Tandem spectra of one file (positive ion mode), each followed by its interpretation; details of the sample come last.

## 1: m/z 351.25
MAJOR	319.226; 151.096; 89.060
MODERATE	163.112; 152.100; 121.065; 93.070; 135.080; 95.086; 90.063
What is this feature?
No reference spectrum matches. No confident formula. Low-mass fragments fit 95.086 C7H11+, 93.070 C7H9+, 89.060 C4H9O2+. Often a marker: 89.060 (polyethylene glycol unit); isomers are possible. Eluted at 662 s.

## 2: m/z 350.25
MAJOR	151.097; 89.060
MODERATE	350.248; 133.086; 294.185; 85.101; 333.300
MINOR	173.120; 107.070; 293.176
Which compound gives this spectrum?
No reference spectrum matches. No confident formula. Low-mass fragments fit 107.070 C4H11O3+, 89.060 C4H9O2+, 85.101 C6H13+. Often a marker: 89.060 (polyethylene glycol unit); isomers are possible. Eluted at 664 s.

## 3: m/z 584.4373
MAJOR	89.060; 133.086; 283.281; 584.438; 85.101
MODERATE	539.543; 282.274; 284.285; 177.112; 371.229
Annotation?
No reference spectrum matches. No confident formula. Low-mass fragments fit 133.086 C6H13O3+, 89.060 C4H9O2+, 85.101 C6H13+. Often a marker: 133.086 (polyethylene glycol unit), 89.060 (polyethylene glycol unit); isomers are possible. Eluted at 664 s.

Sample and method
Source given for the study: environmental samples
MS platform: Q Exactive
Preparation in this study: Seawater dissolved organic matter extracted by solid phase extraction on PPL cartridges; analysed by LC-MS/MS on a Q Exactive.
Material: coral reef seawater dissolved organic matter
Setting: coral reef
Extract: PPL solid phase extraction
Project: Coral Reef DOM - HRAMP
